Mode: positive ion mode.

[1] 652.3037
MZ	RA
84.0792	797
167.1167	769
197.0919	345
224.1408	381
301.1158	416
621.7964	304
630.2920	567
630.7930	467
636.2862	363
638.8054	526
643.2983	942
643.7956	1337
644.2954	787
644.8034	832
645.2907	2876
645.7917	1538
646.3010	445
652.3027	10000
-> By mass alone: 84.0792 C5H10N+. Often a marker: 84.0792 (lysine or pipecolate immonium); isomers are possible. Retention time: 2.1 min.

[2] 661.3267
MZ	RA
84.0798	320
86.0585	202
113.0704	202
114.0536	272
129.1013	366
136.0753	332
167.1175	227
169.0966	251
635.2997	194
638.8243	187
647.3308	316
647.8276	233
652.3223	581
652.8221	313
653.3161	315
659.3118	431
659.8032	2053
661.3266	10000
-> By mass alone: 113.0704 C5H9N2O+, 86.0585 C4H8NO+, 84.0798 C5H10N+. Often a marker: 84.0798 (lysine or pipecolate immonium); isomers are possible. Retention time: 2.2 min.

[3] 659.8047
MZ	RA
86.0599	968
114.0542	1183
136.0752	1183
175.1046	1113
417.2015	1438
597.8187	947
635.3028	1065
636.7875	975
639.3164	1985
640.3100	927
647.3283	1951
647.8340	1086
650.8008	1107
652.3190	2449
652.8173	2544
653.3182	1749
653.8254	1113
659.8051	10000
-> By mass alone: 114.0542 C5H8NO2+, 86.0599 C4H8NO+. Retention time: 2.2 min.

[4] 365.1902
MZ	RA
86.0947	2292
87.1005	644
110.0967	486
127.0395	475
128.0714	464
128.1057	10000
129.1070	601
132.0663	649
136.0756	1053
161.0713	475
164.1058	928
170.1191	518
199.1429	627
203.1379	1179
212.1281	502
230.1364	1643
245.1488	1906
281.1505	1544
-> Ranked ion formulas (unconfirmed): C15H29N2O8+, score 0.20. Losses from the precursor: C6H10O5 to 203.1379. By mass alone: 136.0756 C8H10NO+. Retention time: 2.3 min.

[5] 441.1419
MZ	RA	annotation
86.0954	1566	C5H12N+
92.0509	1826
98.0652	1359
120.0787	1764
122.0588	1266	C7H8NO+
122.0720	2096	C8H10O+•
124.0861	5479	C6H10N3+ from *Nc1nc(C)cc(C)n1
145.0501	2168	C7H5N4+
156.0109	2189	C6H6NO2S+
162.0921	1390
167.1170	1411	C9H15N2O+
186.0324	10000
204.0407	2075
254.0984	3672
318.0633	4275	C12H16NO7S+ from *S(=O)(=O)c1ccc(NC2OC(CO)C(O)C(O)C2O)cc1
321.1040	1732	C15H17N2O6+
322.0997	1338	C14H16N3O6+
441.1418	9263	C18H25N4O7S+ (precursor)
-> [M+H]+ of C18H24N4O7S, probably Cc1cc(C)nc(NS(=O)(=O)c2ccc(NC3OC(CO)C(O)C(O)C3O)cc2)n1. Retention time: 2.3 min.
Structure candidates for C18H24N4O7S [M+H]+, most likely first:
  Cc1cc(C)nc(NS(=O)(=O)c2ccc(NC3OC(CO)C(O)C(O)C3O)cc2)n1, p=73%
  something else, p=27%

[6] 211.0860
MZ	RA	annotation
92.0493	392	C6H6N+
101.9636	400
117.0559	417
123.0107	942
140.9604	551
154.0736	659
165.1398	500
166.0639	375	C12H8N+
168.0683	6016	C11H8N2+•
169.0725	659
181.0770	459
182.0830	609	C12H10N2+•
183.0916	5103	C12H11N2+
184.0763	409
184.0940	1118
196.0626	4529	C12H8N2O+•
197.0755	567
211.0870	10000	C13H11N2O+ (precursor)
-> C13H11N2O+; most likely C13H10N2O as [M+H]+. No structure assigned. A better scan would help confirm this. Retention time: 2.3 min.
Structure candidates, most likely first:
  Pyocyanin, C[n+]1c2ccccc2nc2c([O-])cccc21 as [M+H]+, p=35%
  1-Methoxyphenazine, COc1cccc2nc3ccccc3nc12 as [M+H]+, p=5%
  C[n+]1c2ccccc2nc2cc(O)ccc21 as [M]+, p=4%
  something else, p=56%

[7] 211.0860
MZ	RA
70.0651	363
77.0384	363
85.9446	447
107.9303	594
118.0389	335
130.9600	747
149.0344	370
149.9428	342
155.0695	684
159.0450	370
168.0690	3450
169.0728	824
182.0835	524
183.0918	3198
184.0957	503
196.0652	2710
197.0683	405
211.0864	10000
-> Composition C13H11N2O+; not identified further. A better scan would help confirm this. Retention time: 2.4 min.

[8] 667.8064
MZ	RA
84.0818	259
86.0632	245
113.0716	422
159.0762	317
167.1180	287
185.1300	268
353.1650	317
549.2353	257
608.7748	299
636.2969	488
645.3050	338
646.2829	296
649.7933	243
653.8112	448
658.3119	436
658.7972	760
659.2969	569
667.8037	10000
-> Losses from the precursor: H2O to 649.7933. By mass alone: 167.1180 C9H15N2O+, 113.0716 C5H9N2O+. Retention time: 2.4 min.

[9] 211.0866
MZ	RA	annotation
73.0293	763
98.0579	552
98.9454	598
112.9541	1185
118.0546	552
123.0080	516
130.9564	845
137.0467	622
142.9533	634
154.0713	598
168.0683	9932	C11H8N2+•
169.0731	1444
182.0868	798
183.0908	5562	C12H11N2+
184.0957	1538
196.0633	3428	C12H8N2O+•
197.0675	869
211.0867	10000	C13H11N2O+ (precursor)
-> C13H11N2O+; most likely C13H10N2O as [M+H]+. No structure assigned. A better scan would help confirm this. Retention time: 2.4 min.
Structure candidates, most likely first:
  Pyocyanin, C[n+]1c2ccccc2nc2c([O-])cccc21 as [M+H]+, p=25%
  C[n+]1c2ccccc2nc2cc(O)ccc21 as [M]+, p=3%
  something else, p=72%

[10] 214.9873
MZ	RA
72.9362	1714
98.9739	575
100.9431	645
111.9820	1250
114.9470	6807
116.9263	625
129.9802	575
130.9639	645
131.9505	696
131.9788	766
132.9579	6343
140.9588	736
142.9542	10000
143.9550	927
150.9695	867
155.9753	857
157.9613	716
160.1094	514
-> Reads as inorganic or metal-containing ion. Retention time: 2.4 min.

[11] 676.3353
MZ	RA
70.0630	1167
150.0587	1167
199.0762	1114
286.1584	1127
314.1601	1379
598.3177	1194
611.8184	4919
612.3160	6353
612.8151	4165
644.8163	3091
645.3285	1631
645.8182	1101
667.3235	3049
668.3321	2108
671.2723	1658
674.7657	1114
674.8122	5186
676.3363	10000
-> Losses from the precursor: CH2O2 + H2O to 612.3160. Retention time: 2.4 min.

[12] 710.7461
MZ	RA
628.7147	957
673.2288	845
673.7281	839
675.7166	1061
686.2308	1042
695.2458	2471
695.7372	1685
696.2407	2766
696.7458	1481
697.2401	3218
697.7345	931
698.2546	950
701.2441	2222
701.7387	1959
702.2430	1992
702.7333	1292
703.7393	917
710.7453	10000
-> Unassigned. Retention time: 2.5 min.

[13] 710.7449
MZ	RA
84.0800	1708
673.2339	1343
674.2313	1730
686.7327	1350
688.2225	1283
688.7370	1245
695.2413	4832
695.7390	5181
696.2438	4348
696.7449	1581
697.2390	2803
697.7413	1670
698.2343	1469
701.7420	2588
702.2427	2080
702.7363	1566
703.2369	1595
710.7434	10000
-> By mass alone: 84.0800 C5H10N+. Often a marker: 84.0800 (lysine or pipecolate immonium); isomers are possible. Retention time: 2.6 min.

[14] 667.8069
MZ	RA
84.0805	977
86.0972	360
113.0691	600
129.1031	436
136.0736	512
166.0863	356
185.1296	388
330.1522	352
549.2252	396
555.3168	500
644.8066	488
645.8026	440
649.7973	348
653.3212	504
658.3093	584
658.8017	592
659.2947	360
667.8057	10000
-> Losses from the precursor: H2O to 649.7973. By mass alone: 84.0805 C5H10N+. Often a marker: 84.0805 (lysine or pipecolate immonium); isomers are possible. Retention time: 2.7 min.

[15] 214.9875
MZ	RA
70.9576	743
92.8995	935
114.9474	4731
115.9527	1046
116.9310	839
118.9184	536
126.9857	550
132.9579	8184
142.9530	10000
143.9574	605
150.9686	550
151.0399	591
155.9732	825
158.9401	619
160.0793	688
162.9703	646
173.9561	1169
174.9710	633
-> Reads as inorganic or metal-containing ion. Retention time: 2.7 min.

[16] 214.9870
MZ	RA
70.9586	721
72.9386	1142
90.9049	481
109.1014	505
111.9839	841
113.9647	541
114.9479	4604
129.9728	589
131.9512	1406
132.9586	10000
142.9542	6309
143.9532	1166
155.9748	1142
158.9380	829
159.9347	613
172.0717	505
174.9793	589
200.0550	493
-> Reads as inorganic or metal-containing ion. Retention time: 2.7 min.

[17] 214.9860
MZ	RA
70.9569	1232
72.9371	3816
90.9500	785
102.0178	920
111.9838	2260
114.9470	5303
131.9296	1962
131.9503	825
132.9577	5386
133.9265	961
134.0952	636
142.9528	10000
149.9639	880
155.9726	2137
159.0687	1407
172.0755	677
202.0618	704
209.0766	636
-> Reads as inorganic or metal-containing ion. Retention time: 2.8 min.

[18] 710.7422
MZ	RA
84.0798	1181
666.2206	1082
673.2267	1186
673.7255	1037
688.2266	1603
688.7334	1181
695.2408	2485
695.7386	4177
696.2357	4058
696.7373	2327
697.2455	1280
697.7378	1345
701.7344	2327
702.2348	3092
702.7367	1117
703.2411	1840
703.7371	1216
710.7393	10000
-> By mass alone: 84.0798 C5H10N+. Often a marker: 84.0798 (lysine or pipecolate immonium); isomers are possible. Retention time: 2.9 min.

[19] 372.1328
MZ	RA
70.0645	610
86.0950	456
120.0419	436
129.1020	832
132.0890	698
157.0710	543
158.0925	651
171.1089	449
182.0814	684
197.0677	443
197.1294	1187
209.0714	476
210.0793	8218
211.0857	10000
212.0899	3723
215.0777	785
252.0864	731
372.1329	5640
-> Ion formula probably C20H17F3N3O+. A better scan would help confirm this. Retention time: 2.9 min.

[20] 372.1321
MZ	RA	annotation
86.0956	466	C5H12N+
110.0714	418
113.0723	397
123.0950	349
128.1075	534
136.0735	619
143.1176	466
158.0875	344
182.0861	1614
183.0899	407
197.0722	482
210.0785	6445	C13H10N2O+•
211.0857	10000	C13H11N2O+
212.0888	1587
215.1070	365
272.1728	460
357.1066	444
372.1325	5767	C20H17F3N3O+ (precursor)
-> Tentatively O=C(Nc1cccc(C(F)(F)F)c1)c1ccccc1NCc1ccncc1 (C20H16F3N3O, [M+H]+). A better scan would help confirm this. Retention time: 3.0 min.
Structure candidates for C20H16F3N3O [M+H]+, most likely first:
  O=C(Nc1cccc(C(F)(F)F)c1)c1ccccc1NCc1ccncc1, p=54%
  something else, p=46%

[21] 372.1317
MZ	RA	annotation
84.0438	722	C4H6NO+
86.0957	672	C5H12N+
120.0824	458	C5H11FNO+
130.0877	388
156.0761	398
179.0776	438	C7H10F3N2+
182.0857	856
183.0892	403
197.0734	428
201.1397	632
205.1317	393
210.0787	6372	C13H10N2O+•
211.0867	10000	C13H11N2O+
212.0907	742
215.0846	463
252.0910	975	C15H11FN3+
294.1142	413
372.1305	5977	C20H17F3N3O+ (precursor)
-> Tentatively O=C(Nc1cccc(C(F)(F)F)c1)c1ccccc1NCc1ccncc1 (C20H16F3N3O, [M+H]+). A better scan would help confirm this. Retention time: 3.0 min.
Structure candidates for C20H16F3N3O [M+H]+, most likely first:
  O=C(Nc1cccc(C(F)(F)F)c1)c1ccccc1NCc1ccncc1, p=56%
  something else, p=44%

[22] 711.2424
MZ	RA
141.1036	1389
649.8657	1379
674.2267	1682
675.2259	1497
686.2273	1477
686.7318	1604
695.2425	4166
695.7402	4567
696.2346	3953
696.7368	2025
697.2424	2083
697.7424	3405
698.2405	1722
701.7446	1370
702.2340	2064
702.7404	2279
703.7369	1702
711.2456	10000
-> Not annotated. Retention time: 3.1 min.

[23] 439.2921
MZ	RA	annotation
70.0641	947	C4H8N+
86.0963	1420	C5H12N+
98.0595	745	C5H8NO+
116.0704	2607	C5H10NO2+
120.0795	1481	C8H10N+
124.0857	786	C6H10N3+
136.0737	1571	C6H8N4+•
166.0884	775
183.1485	10000	C10H19N2O+
211.1424	7856	C11H19N2O2+
212.1466	1249
229.1573	1642	C16H21O+
232.0923	795	C8H14N3O5+
289.0099	2720
324.2292	1360
326.2118	2578	C21H28NO2+
437.1487	876
439.2949	1621
-> C22H39N4O5+; most likely C22H38N4O5 as [M+H]+. No structure assigned. Likely class: Polypeptides. A better scan would help confirm this. Retention time: 3.1 min.
Structure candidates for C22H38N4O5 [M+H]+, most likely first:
  CCC(C)C(N)C(=O)N1CCCC1C(=O)NC(CC(C)C)C(=O)N1CCCC1C(=O)O (in silico), p=6%
  CC(C)CC(N)C(=O)N1CCCC1C(=O)NC(CC(C)C)C(=O)N1CCCC1C(=O)O (in silico), p=5%
  CCC(C)C(NC(=O)C1CCCN1C(=O)C(N)CC(C)C)C(=O)N1CCCC1C(=O)O (in silico), p=3%
  something else, p=86%

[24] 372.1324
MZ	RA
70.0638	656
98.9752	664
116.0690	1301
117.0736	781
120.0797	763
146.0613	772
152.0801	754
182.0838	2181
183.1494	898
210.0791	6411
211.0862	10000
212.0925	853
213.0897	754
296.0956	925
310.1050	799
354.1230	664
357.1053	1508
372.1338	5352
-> Ranked ion formulas (unconfirmed): C19H19FN3O4+, score 0.54. Top candidate: [M+H]+ of C19H18FN3O4. If C19H19FN3O4+: fragments: 354.1230 C19H17FN3O3+, 310.1050 C18H16NO4+, 152.0801 C7H10N3O+, 146.0613 C6H9FNO2+, 120.0797 C8H10N+, 116.0690 C5H10NO2+, 70.0638 C4H8N+. Retention time: 3.2 min.

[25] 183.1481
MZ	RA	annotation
72.0797	10000	C4H10N+
73.0855	1195
104.9918	701
128.9610	870
131.0047	571
139.0479	610
140.9664	870
159.0646	533
160.9913	1013
165.0547	714
181.0535	558
-> C10H19N2O+; most likely C10H18N2O as [M+H]+. No structure assigned. A better scan would help confirm this. Retention time: 3.3 min.

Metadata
Organism or sample type: Pseudomonas aeruginosa
Acquired on: impact
Strain: PAO1
Setting: static 24-well plate, 37 C
Medium: SCFM1 artificial sputum medium
Time: 72 h
Porcine gastric mucin: none
Study: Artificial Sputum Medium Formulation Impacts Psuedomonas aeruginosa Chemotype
Tags: artificial sputum medium, ASM, Biofilm
